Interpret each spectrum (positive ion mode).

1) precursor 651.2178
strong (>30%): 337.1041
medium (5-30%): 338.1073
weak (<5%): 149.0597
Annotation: Ion formula probably C36H36NaO10+. It comes off at 360 s.
Peak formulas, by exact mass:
- 337.1041 C18H18NaO5+

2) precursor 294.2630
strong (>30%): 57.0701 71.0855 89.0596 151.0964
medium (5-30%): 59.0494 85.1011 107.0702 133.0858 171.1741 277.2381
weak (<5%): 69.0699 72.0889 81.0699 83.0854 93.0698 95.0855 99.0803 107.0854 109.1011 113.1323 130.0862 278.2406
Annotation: Tentatively 2-[2-(2-nonoxyethoxy)ethoxy]ethanol, CCCCCCCCCOCCOCCOCCO or a related isomer (C15H32O4, [M+NH4]+). Class: Organooxygen compounds. It comes off at 361 s.
Peak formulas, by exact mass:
- 57.0701 C4H9+
- 59.0494 C3H7O+
- 69.0699 C5H9+
- 71.0855 C5H11+
- 81.0699 C6H9+
- 85.1011 C6H13+
- 95.0855 C7H11+
- 107.0702 C4H11O3+
- 113.1323 C8H17+
- 151.0964 C6H15O4+
Candidates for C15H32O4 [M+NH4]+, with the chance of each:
- 2-[2-(2-nonoxyethoxy)ethoxy]ethanol, CCCCCCCCCOCCOCCOCCO (0.26)
- not listed (0.74)

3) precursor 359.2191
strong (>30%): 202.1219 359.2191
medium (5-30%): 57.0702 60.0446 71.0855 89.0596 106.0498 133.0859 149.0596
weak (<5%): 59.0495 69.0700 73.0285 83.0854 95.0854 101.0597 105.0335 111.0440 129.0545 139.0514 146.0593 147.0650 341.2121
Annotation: Composition C17H36KO5+; not identified further. Another ion of the same compound would help confirm this. It comes off at 364 s.

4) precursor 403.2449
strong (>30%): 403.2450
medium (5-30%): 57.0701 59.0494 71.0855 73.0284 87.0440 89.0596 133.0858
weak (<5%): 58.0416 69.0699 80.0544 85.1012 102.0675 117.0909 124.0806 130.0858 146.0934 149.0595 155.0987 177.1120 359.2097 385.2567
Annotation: Likely formula C19H40O6 ([M+K]+, ion C19H40KO6+). Another ion of the same compound would help confirm this. It comes off at 365 s.
Peak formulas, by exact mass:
- 57.0701 C4H9+
- 59.0494 C3H7O+
- 71.0855 C5H11+
- 73.0284 C3H5O2+
- 85.1012 C6H13+
- 87.0440 C4H7O2+
- 89.0596 C4H9O2+
- 177.1120 C8H17O4+
- 403.2450 C19H40KO6+ (precursor)

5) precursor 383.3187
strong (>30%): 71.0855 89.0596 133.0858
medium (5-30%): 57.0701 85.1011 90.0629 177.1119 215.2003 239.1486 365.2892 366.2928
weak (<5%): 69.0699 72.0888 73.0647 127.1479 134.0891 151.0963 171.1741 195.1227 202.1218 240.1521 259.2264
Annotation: Ion formula probably C19H44NO6+. What was isolated is the M+1 isotope of that ion. It comes off at 366 s.

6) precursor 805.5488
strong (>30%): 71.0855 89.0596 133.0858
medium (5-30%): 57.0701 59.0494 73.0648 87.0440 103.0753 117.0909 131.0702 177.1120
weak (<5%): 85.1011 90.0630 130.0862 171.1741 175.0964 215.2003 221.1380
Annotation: Ion formula probably C39H81O16+. Another ion of the same compound would help confirm this. It comes off at 367 s.
Peak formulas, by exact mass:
- 57.0701 C4H9+
- 59.0494 C3H7O+
- 71.0855 C5H11+
- 73.0648 C4H9O+
- 85.1011 C6H13+
- 87.0440 C4H7O2+
- 89.0596 C4H9O2+
- 103.0753 C5H11O2+
- 117.0909 C6H13O2+
- 131.0702 C6H11O3+
- 177.1120 C8H17O4+

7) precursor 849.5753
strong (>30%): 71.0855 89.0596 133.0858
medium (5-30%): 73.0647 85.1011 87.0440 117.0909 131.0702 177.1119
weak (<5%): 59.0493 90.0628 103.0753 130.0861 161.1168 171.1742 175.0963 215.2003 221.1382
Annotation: Ion formula probably C41H85O17+. Another ion of the same compound would help confirm this. It comes off at 368 s.
Peak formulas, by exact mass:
- 59.0493 C3H7O+
- 71.0855 C5H11+
- 73.0647 C4H9O+
- 85.1011 C6H13+
- 87.0440 C4H7O2+
- 89.0596 C4H9O2+
- 117.0909 C6H13O2+
- 131.0702 C6H11O3+
- 177.1119 C8H17O4+

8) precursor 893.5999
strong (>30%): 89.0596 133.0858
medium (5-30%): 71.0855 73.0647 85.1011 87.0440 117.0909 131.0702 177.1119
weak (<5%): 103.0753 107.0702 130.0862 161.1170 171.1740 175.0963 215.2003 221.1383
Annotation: Ion formula probably C43H89O18+. Another ion of the same compound would help confirm this. It comes off at 369 s.
Peak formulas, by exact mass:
- 71.0855 C5H11+
- 73.0647 C4H9O+
- 85.1011 C6H13+
- 87.0440 C4H7O2+
- 89.0596 C4H9O2+
- 117.0909 C6H13O2+
- 131.0702 C6H11O3+
- 177.1119 C8H17O4+

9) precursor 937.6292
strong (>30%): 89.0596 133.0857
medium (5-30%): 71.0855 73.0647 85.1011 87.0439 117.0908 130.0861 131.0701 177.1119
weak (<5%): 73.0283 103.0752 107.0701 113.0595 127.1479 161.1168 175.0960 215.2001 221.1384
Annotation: Fragments with one fitting formula: 131.0701 C6H11O3+, 130.0861 C6H12NO2+, 117.0908 C6H13O2+, 89.0596 C4H9O2+, 87.0439 C4H7O2+, 85.1011 C6H13+, 73.0647 C4H9O+, 71.0855 C5H11+. No formula scored well. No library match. It comes off at 370 s.

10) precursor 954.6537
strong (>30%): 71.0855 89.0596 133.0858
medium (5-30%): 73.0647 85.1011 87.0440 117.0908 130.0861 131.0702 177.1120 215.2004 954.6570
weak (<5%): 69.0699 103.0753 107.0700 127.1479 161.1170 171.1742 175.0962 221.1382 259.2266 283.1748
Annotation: Fragments with one fitting formula: 131.0702 C6H11O3+, 130.0861 C6H12NO2+, 117.0908 C6H13O2+, 89.0596 C4H9O2+, 87.0440 C4H7O2+, 85.1011 C6H13+, 73.0647 C4H9O+, 71.0855 C5H11+. No formula scored well. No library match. It comes off at 371 s.

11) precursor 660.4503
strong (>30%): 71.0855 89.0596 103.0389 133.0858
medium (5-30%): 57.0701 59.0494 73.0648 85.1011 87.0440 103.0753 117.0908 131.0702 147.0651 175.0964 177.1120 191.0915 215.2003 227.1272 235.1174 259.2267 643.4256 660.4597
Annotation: Fragments with one fitting formula: 147.0651 C6H11O4+, 131.0702 C6H11O3+, 117.0908 C6H13O2+, 103.0753 C5H11O2+, 103.0389 C4H7O3+, 89.0596 C4H9O2+, 87.0440 C4H7O2+, 85.1011 C6H13+, 73.0648 C4H9O+, 71.0855 C5H11+, 59.0494 C3H7O+, 57.0701 C4H9+. Formula candidates: C35H66NO8S+ (score 0.10, explains 97%). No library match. It comes off at 373 s.

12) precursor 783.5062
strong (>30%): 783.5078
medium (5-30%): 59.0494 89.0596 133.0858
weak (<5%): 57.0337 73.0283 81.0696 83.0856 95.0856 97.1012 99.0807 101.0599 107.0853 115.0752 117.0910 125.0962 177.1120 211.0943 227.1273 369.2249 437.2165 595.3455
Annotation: Fragments with one fitting formula: 125.0962 C8H13O+, 117.0910 C6H13O2+, 115.0752 C6H11O2+, 107.0853 C8H11+, 101.0599 C5H9O2+, 99.0807 C6H11O+, 97.1012 C7H13+, 95.0856 C7H11+, 89.0596 C4H9O2+, 83.0856 C6H11+, 81.0696 C6H9+, 73.0283 C3H5O2+, 59.0494 C3H7O+, 57.0337 C3H5O+. No formula scored well. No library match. It comes off at 378 s.

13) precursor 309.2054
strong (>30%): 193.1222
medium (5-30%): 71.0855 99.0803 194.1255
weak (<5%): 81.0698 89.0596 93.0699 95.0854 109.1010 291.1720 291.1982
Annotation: Likely formula C18H28O4 ([M+H]+, ion C18H29O4+). It comes off at 382 s.
Peak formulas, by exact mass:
- 71.0855 C5H11+
- 81.0698 C6H9+
- 99.0803 C6H11O+
- 193.1222 C12H17O2+

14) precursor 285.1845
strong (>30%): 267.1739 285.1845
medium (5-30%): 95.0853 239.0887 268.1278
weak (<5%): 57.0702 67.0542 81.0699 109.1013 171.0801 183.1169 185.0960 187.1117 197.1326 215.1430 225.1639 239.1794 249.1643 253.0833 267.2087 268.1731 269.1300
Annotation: Likely formula C19H24O2 ([M+H]+, ion C19H25O2+). It comes off at 382 s.
Peak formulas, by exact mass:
- 57.0702 C4H9+
- 67.0542 C5H7+
- 81.0699 C6H9+
- 95.0853 C7H11+
- 109.1013 C8H13+
- 171.0801 C12H11O+
- 183.1169 C14H15+
- 185.0960 C13H13O+
- 187.1117 C13H15O+ loss of C6H10O
- 197.1326 C15H17+ loss of C4H8O2
- 215.1430 C15H19O+ loss of C4H6O
- 225.1639 C17H21+ loss of C2H4O2
- 239.1794 C18H23+ loss of CH2O2
- 249.1643 C19H21+ loss of 2 H2O
- 267.1739 C19H23O+ loss of H2O
- 285.1845 C19H25O2+ (precursor)

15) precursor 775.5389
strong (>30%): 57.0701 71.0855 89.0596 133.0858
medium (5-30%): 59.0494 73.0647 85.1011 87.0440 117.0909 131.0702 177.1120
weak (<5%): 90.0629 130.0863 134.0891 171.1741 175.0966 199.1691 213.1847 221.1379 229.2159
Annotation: Ion formula probably C38H79O15+. It comes off at 388 s.
Peak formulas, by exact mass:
- 57.0701 C4H9+
- 59.0494 C3H7O+
- 71.0855 C5H11+
- 73.0647 C4H9O+
- 85.1011 C6H13+
- 87.0440 C4H7O2+
- 89.0596 C4H9O2+
- 117.0909 C6H13O2+
- 131.0702 C6H11O3+
- 171.1741 C11H23O+
- 177.1120 C8H17O4+

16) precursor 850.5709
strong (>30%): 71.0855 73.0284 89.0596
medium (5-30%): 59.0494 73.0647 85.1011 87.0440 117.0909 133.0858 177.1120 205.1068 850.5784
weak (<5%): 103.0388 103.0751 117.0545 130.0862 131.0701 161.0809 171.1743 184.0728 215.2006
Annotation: Fragments with one fitting formula: 117.0909 C6H13O2+, 89.0596 C4H9O2+, 87.0440 C4H7O2+, 85.1011 C6H13+, 73.0647 C4H9O+, 73.0284 C3H5O2+, 71.0855 C5H11+, 59.0494 C3H7O+. No formula scored well. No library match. It comes off at 394 s.

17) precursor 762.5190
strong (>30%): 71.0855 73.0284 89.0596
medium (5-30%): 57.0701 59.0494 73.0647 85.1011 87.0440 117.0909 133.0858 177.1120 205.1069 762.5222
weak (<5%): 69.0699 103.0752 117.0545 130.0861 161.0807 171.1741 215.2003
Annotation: Fragments with one fitting formula: 117.0909 C6H13O2+, 89.0596 C4H9O2+, 87.0440 C4H7O2+, 85.1011 C6H13+, 73.0647 C4H9O+, 73.0284 C3H5O2+, 71.0855 C5H11+, 59.0494 C3H7O+, 57.0701 C4H9+. No formula scored well. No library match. It comes off at 395 s.

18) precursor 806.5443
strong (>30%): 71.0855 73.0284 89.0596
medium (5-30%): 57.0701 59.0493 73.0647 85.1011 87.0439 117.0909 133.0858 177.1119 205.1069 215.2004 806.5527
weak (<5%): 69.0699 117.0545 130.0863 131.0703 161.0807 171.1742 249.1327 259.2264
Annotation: Fragments with one fitting formula: 117.0909 C6H13O2+, 89.0596 C4H9O2+, 87.0439 C4H7O2+, 85.1011 C6H13+, 73.0647 C4H9O+, 73.0284 C3H5O2+, 71.0855 C5H11+, 59.0493 C3H7O+, 57.0701 C4H9+. No formula scored well. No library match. It comes off at 395 s.

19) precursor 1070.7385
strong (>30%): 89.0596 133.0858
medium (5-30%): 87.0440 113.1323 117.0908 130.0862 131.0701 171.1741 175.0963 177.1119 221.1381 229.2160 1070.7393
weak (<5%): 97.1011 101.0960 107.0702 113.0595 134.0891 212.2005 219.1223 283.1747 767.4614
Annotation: Ion formula probably C51H108NO21+. It comes off at 400 s.
Peak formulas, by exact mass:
- 87.0440 C4H7O2+
- 89.0596 C4H9O2+
- 113.1323 C8H17+
- 117.0908 C6H13O2+
- 131.0701 C6H11O3+
- 171.1741 C11H23O+
- 175.0963 C8H15O4+
- 177.1119 C8H17O4+
- 221.1381 C10H21O5+
- 229.2160 C14H29O2+
- 767.4614 C34H71O18+
- 1070.7393 C51H108NO21+ (precursor)
Candidates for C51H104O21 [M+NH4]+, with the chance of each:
- CCCCCCCCCCCOCCOCCOCCOCCOCCOCCOCCOCCOCCOCCOCCOCCOCCOCCOCCOCCOCCOCCOCCOCCO (0.30)
- not listed (0.70)

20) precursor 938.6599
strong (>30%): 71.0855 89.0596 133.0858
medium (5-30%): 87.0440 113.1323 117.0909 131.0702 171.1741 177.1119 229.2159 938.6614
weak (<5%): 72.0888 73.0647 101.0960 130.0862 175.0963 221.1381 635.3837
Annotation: Likely formula C45H92O18 ([M+NH4]+, ion C45H96NO18+). Class: Organooxygen compounds. A better scan would help confirm this. It comes off at 402 s.
Peak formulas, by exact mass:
- 71.0855 C5H11+
- 87.0440 C4H7O2+
- 89.0596 C4H9O2+
- 113.1323 C8H17+
- 117.0909 C6H13O2+
- 131.0702 C6H11O3+
- 171.1741 C11H23O+
- 175.0963 C8H15O4+
- 177.1119 C8H17O4+
- 221.1381 C10H21O5+
- 229.2159 C14H29O2+
- 635.3837 C28H59O15+
- 938.6614 C45H96NO18+ (precursor)
Candidates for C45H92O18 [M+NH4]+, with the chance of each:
- CCCCCCCCCCCOCCOCCOCCOCCOCCOCCOCCOCCOCCOCCOCCOCCOCCOCCOCCOCCOCCO (0.42)
- not listed (0.58)

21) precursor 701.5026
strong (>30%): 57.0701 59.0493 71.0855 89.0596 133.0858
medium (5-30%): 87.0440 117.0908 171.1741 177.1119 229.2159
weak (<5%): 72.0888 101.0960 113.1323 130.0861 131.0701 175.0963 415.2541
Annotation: Likely formula C35H72O13 ([M+H]+, ion C35H73O13+). A better scan would help confirm this. It comes off at 404 s.
Peak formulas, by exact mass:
- 57.0701 C4H9+
- 59.0493 C3H7O+
- 71.0855 C5H11+
- 87.0440 C4H7O2+
- 89.0596 C4H9O2+
- 113.1323 C8H17+
- 117.0908 C6H13O2+
- 131.0701 C6H11O3+
- 171.1741 C11H23O+
- 177.1119 C8H17O4+
- 229.2159 C14H29O2+
Candidates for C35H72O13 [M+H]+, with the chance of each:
- CCCCCCCCCCCOCCOCCOCCOCCOCCOCCOCCOCCOCCOCCOCCOCCO (0.35)
- not listed (0.65)

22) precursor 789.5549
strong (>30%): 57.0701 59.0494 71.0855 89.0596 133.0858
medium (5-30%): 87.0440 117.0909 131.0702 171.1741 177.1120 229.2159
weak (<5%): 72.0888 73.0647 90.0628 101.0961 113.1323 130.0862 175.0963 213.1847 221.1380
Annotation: Tentatively CCCCCCCCCCCOCCOCCOCCOCCOCCOCCOCCOCCOCCOCCOCCOCCOCCOCCO or a related isomer (C39H80O15, [M+H]+). Class: Organooxygen compounds. It comes off at 405 s.
Peak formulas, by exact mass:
- 57.0701 C4H9+
- 59.0494 C3H7O+
- 71.0855 C5H11+
- 87.0440 C4H7O2+
- 89.0596 C4H9O2+
- 113.1323 C8H17+
- 117.0909 C6H13O2+
- 131.0702 C6H11O3+
- 171.1741 C11H23O+
- 177.1120 C8H17O4+
- 229.2159 C14H29O2+
Candidates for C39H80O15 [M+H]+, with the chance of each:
- CCCCCCCCCCCOCCOCCOCCOCCOCCOCCOCCOCCOCCOCCOCCOCCOCCOCCO (0.34)
- not listed (0.66)

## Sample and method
Source given for the study: built environment
Acquired on: Q Exactive
Setting: office building
Method: C18 positive ESI Q Exactive Plus
Material: metal surface swab
Surface location: water_fountain
Extract: 50% ethanol
Dataset: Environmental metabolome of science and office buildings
